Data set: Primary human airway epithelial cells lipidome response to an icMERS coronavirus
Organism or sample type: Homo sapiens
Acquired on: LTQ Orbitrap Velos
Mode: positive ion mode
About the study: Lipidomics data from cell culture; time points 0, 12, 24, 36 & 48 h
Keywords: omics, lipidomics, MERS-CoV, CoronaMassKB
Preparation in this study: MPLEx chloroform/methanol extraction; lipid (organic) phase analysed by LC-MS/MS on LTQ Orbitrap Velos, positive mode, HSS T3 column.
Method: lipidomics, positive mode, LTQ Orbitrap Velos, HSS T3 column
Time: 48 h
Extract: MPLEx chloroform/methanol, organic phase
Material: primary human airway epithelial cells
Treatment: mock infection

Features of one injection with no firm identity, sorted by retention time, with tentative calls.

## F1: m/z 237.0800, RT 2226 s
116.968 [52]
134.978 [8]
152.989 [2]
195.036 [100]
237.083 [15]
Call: Reads as calcium adduct ion (CaC8H21O3S+). Confidence 0.93.

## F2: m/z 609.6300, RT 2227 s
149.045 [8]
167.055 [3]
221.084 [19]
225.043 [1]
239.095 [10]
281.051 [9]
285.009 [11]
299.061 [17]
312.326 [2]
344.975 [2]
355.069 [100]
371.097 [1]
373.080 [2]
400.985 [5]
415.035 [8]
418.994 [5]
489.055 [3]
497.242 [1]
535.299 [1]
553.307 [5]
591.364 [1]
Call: Likely siloxane background ion. Confidence 0.95.

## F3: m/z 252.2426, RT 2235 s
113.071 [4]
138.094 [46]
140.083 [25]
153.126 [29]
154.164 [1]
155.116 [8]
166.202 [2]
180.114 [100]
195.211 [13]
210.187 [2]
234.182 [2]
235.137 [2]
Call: Composition C15H30N3+; not identified further. A better scan would help confirm this. Some main peaks are unassigned, so the spectrum may be mixed.

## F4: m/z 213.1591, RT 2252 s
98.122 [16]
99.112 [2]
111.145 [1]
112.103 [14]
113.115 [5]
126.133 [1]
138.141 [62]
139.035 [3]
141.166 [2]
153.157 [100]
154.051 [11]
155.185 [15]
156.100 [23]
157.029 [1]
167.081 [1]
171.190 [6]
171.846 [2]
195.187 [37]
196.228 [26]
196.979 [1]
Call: Composition C11H21N2O2+; not identified further. A better scan would help confirm this. Some main peaks are unassigned, so the spectrum may be mixed.

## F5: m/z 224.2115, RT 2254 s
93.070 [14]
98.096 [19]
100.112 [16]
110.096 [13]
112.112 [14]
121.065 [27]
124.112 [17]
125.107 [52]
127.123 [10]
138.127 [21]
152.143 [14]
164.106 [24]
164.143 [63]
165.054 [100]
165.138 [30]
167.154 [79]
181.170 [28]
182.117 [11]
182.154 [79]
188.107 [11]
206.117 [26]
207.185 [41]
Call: Tentative composition C13H26N3+. This spectrum alone may not be enough to confirm it. Confidence 0.79.
Assigned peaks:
93.070 C7H9+
98.096 C6H12N+
100.112 C6H14N+
110.096 C7H12N+
112.112 C7H14N+
124.112 C8H14N+
125.107 C7H13N2+ (C6H13N lost)
127.123 C7H15N2+ (C6H11N lost)
138.127 C9H16N+ (C4H10N2 lost)
152.143 C10H18N+ (C3H8N2 lost)
164.143 C11H18N+ (C2H8N2 lost)
165.138 C10H17N2+ (C3H9N lost)
167.154 C10H19N2+ (C3H7N lost)
181.170 C11H21N2+ (C2H5N lost)
207.185 C13H23N2+ (NH3 lost)

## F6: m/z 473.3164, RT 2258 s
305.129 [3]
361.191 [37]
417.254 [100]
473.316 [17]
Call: C29H46O3P+; most likely C29H45O3P as [M+H]+. No structure assigned. Confidence 0.70.
Possible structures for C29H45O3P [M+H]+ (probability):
CC(C)(C)c1ccc(OP(C)(=O)Oc2ccc(C(C)(C)C)cc2C(C)(C)C)c(C(C)(C)C)c1: 0.30
bis(2,4-ditert-butylphenyl) methyl phosphite, COP(Oc1ccc(C(C)(C)C)cc1C(C)(C)C)Oc1ccc(C(C)(C)C)cc1C(C)(C)C: 0.11
Cc1cc(C(C)(C)C)c(OP(O)Oc2ccc(C(C)(C)C)cc2C(C)(C)C)c(C(C)(C)C)c1: 0.04
Cc1cc(C(C)(C)C)cc(C(C)(C)C)c1OP(O)Oc1ccc(C(C)(C)C)cc1C(C)(C)C: 0.03
something else: 0.52
Assigned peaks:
361.191 C21H30O3P+
417.254 C25H38O3P+ (C4H8 lost)
473.316 C29H46O3P+ precursor

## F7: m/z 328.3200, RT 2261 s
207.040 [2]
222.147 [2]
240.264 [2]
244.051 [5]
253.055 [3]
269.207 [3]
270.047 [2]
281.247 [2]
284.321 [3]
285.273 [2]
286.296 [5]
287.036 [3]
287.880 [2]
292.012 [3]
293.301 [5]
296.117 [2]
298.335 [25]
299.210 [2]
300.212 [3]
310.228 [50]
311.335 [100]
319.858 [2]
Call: Tentative composition C20H42NO2+. Some main peaks are unassigned, so the spectrum may be mixed.

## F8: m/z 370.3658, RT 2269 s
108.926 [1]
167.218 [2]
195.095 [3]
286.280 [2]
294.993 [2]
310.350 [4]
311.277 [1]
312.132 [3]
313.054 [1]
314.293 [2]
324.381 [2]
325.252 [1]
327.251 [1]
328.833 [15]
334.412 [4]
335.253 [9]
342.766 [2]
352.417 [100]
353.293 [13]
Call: Composition C23H48NO2+; not identified further. A better scan would help confirm this. Some main peaks are unassigned, so the spectrum may be mixed.

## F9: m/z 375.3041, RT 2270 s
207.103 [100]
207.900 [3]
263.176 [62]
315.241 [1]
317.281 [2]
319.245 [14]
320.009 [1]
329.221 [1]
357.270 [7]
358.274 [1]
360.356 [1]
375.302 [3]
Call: Tentative composition C28H39+. A better scan would help confirm this. Some main peaks are unassigned, so the spectrum may be mixed.

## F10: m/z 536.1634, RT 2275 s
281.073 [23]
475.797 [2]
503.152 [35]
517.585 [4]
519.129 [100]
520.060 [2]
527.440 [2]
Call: Likely siloxane background ion. A better scan would help confirm this. Confidence 0.93.

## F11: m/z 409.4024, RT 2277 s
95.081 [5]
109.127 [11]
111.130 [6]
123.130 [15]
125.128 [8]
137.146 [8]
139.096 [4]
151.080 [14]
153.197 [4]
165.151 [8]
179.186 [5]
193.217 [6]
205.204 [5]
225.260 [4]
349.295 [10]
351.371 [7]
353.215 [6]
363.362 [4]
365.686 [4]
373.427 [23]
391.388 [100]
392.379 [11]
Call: Composition C27H53O2+; not identified further. A better scan would help confirm this.

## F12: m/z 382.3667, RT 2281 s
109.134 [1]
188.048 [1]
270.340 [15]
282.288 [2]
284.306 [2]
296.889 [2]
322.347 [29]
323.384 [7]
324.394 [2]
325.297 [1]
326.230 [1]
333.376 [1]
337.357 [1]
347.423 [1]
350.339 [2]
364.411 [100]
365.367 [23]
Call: Tentative composition C24H48NO2+. Some main peaks are unassigned, so the spectrum may be mixed.

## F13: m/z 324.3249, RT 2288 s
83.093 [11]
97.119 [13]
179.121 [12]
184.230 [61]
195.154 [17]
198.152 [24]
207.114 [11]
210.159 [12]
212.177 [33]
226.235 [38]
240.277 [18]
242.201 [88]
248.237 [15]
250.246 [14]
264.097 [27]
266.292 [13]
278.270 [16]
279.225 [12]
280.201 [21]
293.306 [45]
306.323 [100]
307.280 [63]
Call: Tentative composition C21H42NO+. A better scan would help confirm this. Some main peaks are unassigned, so the spectrum may be mixed.

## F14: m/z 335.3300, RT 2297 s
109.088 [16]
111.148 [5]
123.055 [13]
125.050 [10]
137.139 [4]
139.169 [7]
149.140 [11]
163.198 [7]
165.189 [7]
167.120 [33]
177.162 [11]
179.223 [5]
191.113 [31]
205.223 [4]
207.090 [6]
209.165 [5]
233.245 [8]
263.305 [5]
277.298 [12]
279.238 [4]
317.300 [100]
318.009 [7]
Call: Composition C23H43O+; not identified further. A better scan would help confirm this. Some main peaks are unassigned, so the spectrum may be mixed.

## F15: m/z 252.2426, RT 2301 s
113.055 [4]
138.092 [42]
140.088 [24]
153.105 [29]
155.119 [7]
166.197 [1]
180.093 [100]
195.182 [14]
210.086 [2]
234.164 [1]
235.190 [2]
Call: Composition C15H30N3+; not identified further. A better scan would help confirm this. Some main peaks are unassigned, so the spectrum may be mixed.

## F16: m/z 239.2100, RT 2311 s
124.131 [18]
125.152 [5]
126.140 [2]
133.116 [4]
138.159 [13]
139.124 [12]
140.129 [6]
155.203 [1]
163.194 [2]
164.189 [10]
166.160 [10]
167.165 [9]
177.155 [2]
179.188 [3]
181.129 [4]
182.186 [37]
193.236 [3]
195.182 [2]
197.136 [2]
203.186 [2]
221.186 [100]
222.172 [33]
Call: Composition C14H27N2O+; not identified further. A better scan would help confirm this. Some main peaks are unassigned, so the spectrum may be mixed.

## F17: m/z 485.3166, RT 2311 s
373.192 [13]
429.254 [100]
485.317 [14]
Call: Tentative composition C30H46O3P+. Confidence 0.60.
Assigned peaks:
373.192 C22H30O3P+
429.254 C26H38O3P+ (C4H8 lost)
485.317 C30H46O3P+ precursor

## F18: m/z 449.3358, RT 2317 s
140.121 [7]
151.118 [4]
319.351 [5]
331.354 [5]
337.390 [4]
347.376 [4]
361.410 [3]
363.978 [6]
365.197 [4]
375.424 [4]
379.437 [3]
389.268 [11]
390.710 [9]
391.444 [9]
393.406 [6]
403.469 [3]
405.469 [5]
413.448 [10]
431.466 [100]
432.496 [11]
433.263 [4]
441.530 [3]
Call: Tentative composition C26H45N2O4+. A better scan would help confirm this. Some main peaks are unassigned, so the spectrum may be mixed.

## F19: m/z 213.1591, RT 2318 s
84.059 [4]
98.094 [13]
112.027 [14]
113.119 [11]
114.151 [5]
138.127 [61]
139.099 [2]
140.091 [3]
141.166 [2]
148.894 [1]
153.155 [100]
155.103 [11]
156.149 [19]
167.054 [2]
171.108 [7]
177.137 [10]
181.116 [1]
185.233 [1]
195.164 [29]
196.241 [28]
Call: Composition C11H21N2O2+; not identified further. A better scan would help confirm this. Some main peaks are unassigned, so the spectrum may be mixed.

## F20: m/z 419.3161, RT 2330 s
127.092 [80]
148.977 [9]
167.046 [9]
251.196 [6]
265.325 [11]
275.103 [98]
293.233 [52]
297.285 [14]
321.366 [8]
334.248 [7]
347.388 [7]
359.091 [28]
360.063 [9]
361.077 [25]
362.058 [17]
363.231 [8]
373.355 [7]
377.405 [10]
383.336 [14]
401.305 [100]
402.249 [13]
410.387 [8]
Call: Tentative composition C26H43O4+. A better scan would help confirm this. Some main peaks are unassigned, so the spectrum may be mixed.

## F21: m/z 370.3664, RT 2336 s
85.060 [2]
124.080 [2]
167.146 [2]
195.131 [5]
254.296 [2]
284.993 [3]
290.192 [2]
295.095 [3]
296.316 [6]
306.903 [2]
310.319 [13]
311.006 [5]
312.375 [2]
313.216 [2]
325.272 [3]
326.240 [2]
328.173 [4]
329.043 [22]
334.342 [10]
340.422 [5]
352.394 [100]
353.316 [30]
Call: Tentative composition C23H48NO2+. Some main peaks are unassigned, so the spectrum may be mixed.

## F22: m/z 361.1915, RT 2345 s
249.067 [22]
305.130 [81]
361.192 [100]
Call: Tentative composition C21H30O3P+. Class: Benzene and substituted derivatives. Confidence 0.63.
Possible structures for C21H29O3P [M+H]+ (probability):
CC(C)(C)c1ccc(OP(C)(=O)Oc2ccc(C(C)(C)C)cc2)cc1: 0.16
CC(C)(C)c1ccccc1OP(C)(=O)Oc1ccccc1C(C)(C)C (in silico): 0.03
something else: 0.81
Assigned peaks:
249.067 C13H14O3P+
305.130 C17H22O3P+ (C4H8 lost)
361.192 C21H30O3P+ precursor
